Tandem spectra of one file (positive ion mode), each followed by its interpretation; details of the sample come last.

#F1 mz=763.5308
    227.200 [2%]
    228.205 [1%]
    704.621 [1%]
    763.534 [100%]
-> Best ion formula, uncertain: C42H76NaO10+. Another ion of the same compound would help confirm this. Elutes at 568 s.

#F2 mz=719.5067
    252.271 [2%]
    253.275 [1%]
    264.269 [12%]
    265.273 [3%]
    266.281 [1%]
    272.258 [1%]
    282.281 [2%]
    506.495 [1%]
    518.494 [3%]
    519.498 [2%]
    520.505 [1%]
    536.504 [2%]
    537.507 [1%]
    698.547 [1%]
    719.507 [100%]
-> Best ion formula, uncertain: C40H72NaO9+. Another ion of the same compound would help confirm this. Elutes at 571 s.

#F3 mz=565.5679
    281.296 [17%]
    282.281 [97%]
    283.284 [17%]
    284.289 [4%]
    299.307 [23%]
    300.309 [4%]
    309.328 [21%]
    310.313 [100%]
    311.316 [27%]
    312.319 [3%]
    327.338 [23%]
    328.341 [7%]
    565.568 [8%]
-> [M+H]+ of C36H72N2O2; probably N-[2-(hexadecanoylamino)ethyl]octadecanamide, CCCCCCCCCCCCCCCCCC(=O)NCCNC(=O)CCCCCCCCCCCCCCC or a near isomer. Elutes at 573 s.
Chance of each structure for C36H72N2O2 [M+H]+: N-[2-(hexadecanoylamino)ethyl]octadecanamide, CCCCCCCCCCCCCCCCCC(=O)NCCNC(=O)CCCCCCCCCCCCCCC, p=0.73; something else, p=0.27
Peak assignments: 281.296: C18H37N2+; 282.281: C18H36NO+; 299.307: C18H39N2O+; 309.328: C20H41N2+; 310.313: C20H40NO+; 327.338: C20H43N2O+; 565.568: C36H73N2O2+ precursor

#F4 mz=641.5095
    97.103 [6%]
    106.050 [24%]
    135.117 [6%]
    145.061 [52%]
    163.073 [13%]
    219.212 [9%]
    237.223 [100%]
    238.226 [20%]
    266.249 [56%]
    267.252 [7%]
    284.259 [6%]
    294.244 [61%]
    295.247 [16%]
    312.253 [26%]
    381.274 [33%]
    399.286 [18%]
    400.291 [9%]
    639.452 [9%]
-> C36H69N2O7+; most likely C36H68N2O7 as [M+H]+. No structure assigned. Class: Carboxylic acids and derivatives. Elutes at 590 s.
Chance of each structure for C36H68N2O7 [M+H]+: Topostin D (D640), CCCCCCCCCCCCCC(CC(=O)NCC(=O)NC(CO)C(=O)O)OC(=O)CCCCCCCCCCCC(C)C, p=0.21; CC(C)CCCCCCCCCCCC(=O)OC(CCCCCCCCCCC(C)C)CC(=O)NCC(=O)NC(CO)C(=O)O, p=0.20; NAGlySer 15:0/16:0, CCCCCCCCCCCCCCC(=O)OC(CCCCCCCC)CCCCCCC(=O)NCC(=O)NC(CO)C(=O)O, p=0.13; something else, p=0.46
Peak assignments: 106.050: C3H8NO3+; 135.117: C10H15+; 145.061: C5H9N2O3+; 163.073: C5H11N2O4+; 219.212: C16H27+; 237.223: C16H29O+; 266.249: C17H32NO+; 284.259: C17H34NO2+; 294.244: C18H32NO2+; 312.253: C18H34NO3+; 399.286: C21H39N2O5+

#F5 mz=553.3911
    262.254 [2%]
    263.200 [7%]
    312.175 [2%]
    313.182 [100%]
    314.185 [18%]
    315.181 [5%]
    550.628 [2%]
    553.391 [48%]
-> C30H58NaO5S+; most likely C30H58O5S as [M+Na]+. No structure assigned. Elutes at 591 s.
Chance of each structure for C30H58O5S [M+Na]+: Didodecyl 3,3'-sulphinylbispropionate, CCCCCCCCCCCCOC(=O)CC[S+]([O-])CCC(=O)OCCCCCCCCCCCC, p=0.37; something else, p=0.63
Peak assignments: 263.200: C15H28NaO2+; 313.182: C15H30NaO3S+; 553.391: C30H58NaO5S+ precursor

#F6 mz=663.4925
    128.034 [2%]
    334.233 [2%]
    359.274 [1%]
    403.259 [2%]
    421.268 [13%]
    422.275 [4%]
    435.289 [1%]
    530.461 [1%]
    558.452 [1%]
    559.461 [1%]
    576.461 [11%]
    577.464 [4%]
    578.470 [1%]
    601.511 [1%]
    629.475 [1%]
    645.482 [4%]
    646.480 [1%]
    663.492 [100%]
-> Tentatively Topostin D (D640), CCCCCCCCCCCCCC(CC(=O)NCC(=O)NC(CO)C(=O)O)OC(=O)CCCCCCCCCCCC(C)C or a related isomer (C36H68N2O7, [M+Na]+). Class: Carboxylic acids and derivatives. Elutes at 591 s.
Chance of each structure for C36H68N2O7 [M+Na]+: CC(C)CCCCCCCCCCCC(=O)OC(CCCCCCCCCCC(C)C)CC(=O)NCC(=O)NC(CO)C(=O)O, p=0.30; Topostin D (D640), CCCCCCCCCCCCCC(CC(=O)NCC(=O)NC(CO)C(=O)O)OC(=O)CCCCCCCCCCCC(C)C, p=0.11; NAGlySer 15:0/16:0, CCCCCCCCCCCCCCC(=O)OC(CCCCCCCC)CCCCCCC(=O)NCC(=O)NC(CO)C(=O)O, p=0.04; CC(C)CCCCCCCCCCCC(CC(=O)NCC(=O)NC(CO)C(=O)O)OC(=O)CCCCCCCCCCC(C)C (in silico), p=0.03; something else, p=0.52
Peak assignments: 128.034: C3H7NNaO3+; 334.233: C24H30O+•; 403.259: C21H36N2NaO4+; 421.268: C21H38N2NaO5+; 435.289: C22H40N2NaO5+; 559.461: C32H63O7+; 576.461: C33H63NNaO5+ (C3H5NO2 lost); 645.482: C36H66N2NaO6+ (H2O lost); 663.492: C36H68N2NaO7+ precursor

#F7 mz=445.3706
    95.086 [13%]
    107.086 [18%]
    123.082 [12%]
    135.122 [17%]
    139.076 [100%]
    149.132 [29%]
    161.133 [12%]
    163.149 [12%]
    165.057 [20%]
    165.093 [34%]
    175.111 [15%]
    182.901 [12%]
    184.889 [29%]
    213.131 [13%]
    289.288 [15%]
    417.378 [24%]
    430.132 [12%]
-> Best ion formula, uncertain: C29H49O3+. This scan alone may not settle the call. Elutes at 595 s.
Peak assignments: 95.086: C7H11+; 107.086: C8H11+; 123.082: C8H11O+; 139.076: C8H11O2+; 161.133: C12H17+; 163.149: C12H19+; 165.093: C10H13O2+; 417.378: C28H49O2+ (CO lost)

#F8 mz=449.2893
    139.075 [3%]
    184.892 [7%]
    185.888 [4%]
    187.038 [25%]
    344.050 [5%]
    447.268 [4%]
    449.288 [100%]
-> Best ion formula, uncertain: C24H42NaO6+. Another ion of the same compound would help confirm this. Elutes at 600 s.
Peak assignments: 139.075: C6H12NaO2+; 449.288: C24H42NaO6+ precursor

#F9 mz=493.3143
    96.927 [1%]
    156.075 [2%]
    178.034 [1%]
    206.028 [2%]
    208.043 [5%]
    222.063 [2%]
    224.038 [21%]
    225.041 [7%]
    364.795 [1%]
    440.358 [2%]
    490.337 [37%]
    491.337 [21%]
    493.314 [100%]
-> Ion formula C26H46NaO7+; adduct and structure open. Another ion of the same compound would help confirm this. Elutes at 611 s.

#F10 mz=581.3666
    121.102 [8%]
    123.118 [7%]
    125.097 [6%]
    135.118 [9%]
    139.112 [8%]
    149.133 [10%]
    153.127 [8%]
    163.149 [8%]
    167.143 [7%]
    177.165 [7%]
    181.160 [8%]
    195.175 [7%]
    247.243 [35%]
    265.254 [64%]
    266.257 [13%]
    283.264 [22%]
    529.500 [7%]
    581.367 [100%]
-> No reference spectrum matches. Tentative formulas, best first: C39H49O4+ (86% of fragment height); C30H54NaO9+ (90% of fragment height). Small ions: 163.149 C12H19+, 149.133 C11H17+, 135.118 C10H15+, 123.118 C9H15+, 121.102 C9H13+. Elutes at 611 s.

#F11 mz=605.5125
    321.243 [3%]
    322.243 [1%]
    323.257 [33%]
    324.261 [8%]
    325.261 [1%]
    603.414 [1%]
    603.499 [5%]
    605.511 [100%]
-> C36H70NaO5+; most likely C36H70O5 as [M+Na]+. No structure assigned. Another ion of the same compound would help confirm this. Elutes at 612 s.
Peak assignments: 323.257: C18H36NaO3+; 605.511: C36H70NaO5+ precursor

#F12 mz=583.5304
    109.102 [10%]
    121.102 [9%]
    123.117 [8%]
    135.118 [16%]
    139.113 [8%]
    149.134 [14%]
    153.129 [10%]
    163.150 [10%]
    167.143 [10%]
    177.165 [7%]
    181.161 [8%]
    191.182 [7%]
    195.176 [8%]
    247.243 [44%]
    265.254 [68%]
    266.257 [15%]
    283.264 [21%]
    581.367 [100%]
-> Ion formula C36H71O5+; adduct and structure open. Class: Fatty Acyls. Elutes at 612 s.
Peak assignments: 109.102: C8H13+; 121.102: C9H13+; 123.117: C9H15+; 135.118: C10H15+; 139.113: C9H15O+; 149.134: C11H17+; 153.129: C10H17O+; 163.150: C12H19+; 167.143: C11H19O+; 177.165: C13H21+; 181.161: C12H21O+; 191.182: C14H23+; 195.176: C13H23O+; 247.243: C18H31+; 265.254: C18H33O+; 283.264: C18H35O2+

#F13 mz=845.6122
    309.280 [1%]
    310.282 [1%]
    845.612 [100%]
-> C48H86NaO10+; most likely C48H86O10 as [M+Na]+. No structure assigned. Another ion of the same compound would help confirm this. Elutes at 621 s.

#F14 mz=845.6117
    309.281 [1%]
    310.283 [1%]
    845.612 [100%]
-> C48H86NaO10+; most likely C48H86O10 as [M+Na]+. No structure assigned. Another ion of the same compound would help confirm this. Elutes at 622 s.

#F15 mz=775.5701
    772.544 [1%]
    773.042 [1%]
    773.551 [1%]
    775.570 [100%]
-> Best ion formula, uncertain: C44H80NaO9+. Another ion of the same compound would help confirm this. Elutes at 622 s.

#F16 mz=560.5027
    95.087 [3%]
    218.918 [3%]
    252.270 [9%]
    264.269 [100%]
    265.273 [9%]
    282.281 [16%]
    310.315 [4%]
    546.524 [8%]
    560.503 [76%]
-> A weak lead: Cer 36:4;O2, C36H65NO3, [M+H]+. Elutes at 636 s.
Peak assignments: 252.270: C17H34N+; 264.269: C18H34N+; 282.281: C18H36NO+; 310.315: C20H40NO+; 560.503: C36H66NO3+ precursor

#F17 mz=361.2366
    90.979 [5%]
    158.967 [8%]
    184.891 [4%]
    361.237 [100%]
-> Best ion formula, uncertain: C20H34NaO4+. This scan alone may not settle the call. Elutes at 637 s.

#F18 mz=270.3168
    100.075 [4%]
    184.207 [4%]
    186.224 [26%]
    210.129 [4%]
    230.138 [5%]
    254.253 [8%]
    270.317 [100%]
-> Ion formula C18H40N+; adduct and structure open. Class: Organonitrogen compounds. This scan alone may not settle the call. Elutes at 650 s.
Peak assignments: 184.207: C12H26N+ (C6H14 lost); 186.224: C12H28N+ (C6H12 lost); 270.317: C18H40N+ precursor

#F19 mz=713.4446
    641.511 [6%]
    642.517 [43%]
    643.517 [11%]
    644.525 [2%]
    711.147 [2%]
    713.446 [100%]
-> Best ion formula, uncertain: C37H62N4NaO8+. This scan alone may not settle the call. Elutes at 662 s.

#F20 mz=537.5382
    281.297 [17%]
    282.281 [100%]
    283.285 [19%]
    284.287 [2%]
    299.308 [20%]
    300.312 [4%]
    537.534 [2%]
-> Tentatively N-[2-(hexadecanoylamino)ethyl]hexadecanamide, CCCCCCCCCCCCCCCC(=O)NCCNC(=O)CCCCCCCCCCCCCCC or a related isomer (C34H68N2O2, [M+H]+). Elutes at 681 s.
Chance of each structure for C34H68N2O2 [M+H]+: N-[2-(hexadecanoylamino)ethyl]hexadecanamide, CCCCCCCCCCCCCCCC(=O)NCCNC(=O)CCCCCCCCCCCCCCC, p=0.68; something else, p=0.32
Peak assignments: 281.297: C18H37N2+; 282.281: C18H36NO+; 299.308: C18H39N2O+; 537.534: C34H69N2O2+ precursor

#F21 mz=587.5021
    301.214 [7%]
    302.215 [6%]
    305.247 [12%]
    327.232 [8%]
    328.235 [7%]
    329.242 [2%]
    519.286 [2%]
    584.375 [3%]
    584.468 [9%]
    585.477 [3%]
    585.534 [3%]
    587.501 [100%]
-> Best ion formula, uncertain: C36H68NaO4+. Elutes at 683 s.

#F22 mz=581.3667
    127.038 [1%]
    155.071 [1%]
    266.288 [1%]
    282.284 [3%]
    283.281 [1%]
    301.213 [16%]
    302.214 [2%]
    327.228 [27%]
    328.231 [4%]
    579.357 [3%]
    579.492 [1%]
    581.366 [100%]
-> Best ion formula, uncertain: C30H54NaO9+. Another ion of the same compound would help confirm this. Elutes at 683 s.

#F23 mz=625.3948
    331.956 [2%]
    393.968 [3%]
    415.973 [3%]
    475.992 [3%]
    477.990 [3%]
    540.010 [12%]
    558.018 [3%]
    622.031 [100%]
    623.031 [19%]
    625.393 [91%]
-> Ion formula C32H58NaO10+; adduct and structure open. Another ion of the same compound would help confirm this. Some main peaks are unassigned, so the spectrum may be mixed. Elutes at 686 s.

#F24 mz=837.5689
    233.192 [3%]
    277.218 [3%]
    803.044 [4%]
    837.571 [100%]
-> Best ion formula, uncertain: C42H81N2O14+. Another ion of the same compound would help confirm this. Elutes at 695 s.
Peak assignments: 233.192: C16H25O+; 277.218: C18H29O2+; 837.571: C42H81N2O14+ precursor

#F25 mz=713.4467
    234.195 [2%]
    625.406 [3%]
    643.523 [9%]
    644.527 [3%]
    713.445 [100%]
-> Best ion formula, uncertain: C36H66NaO12+. Another ion of the same compound would help confirm this. Elutes at 707 s.

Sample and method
Source: Homo sapiens
MS platform: maXis
Study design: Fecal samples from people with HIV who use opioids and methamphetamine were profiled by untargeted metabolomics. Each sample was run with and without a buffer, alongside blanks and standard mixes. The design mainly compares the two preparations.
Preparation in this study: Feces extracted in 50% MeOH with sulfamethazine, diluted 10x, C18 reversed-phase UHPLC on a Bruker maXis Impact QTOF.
Sample metadata: extract: 50% methanol; method: C18 RP-UHPLC, Bruker maXis Impact; material: feces; clinical group: HIV infection with opioid and methamphetamine addiction; treatment: no buffer
Dataset: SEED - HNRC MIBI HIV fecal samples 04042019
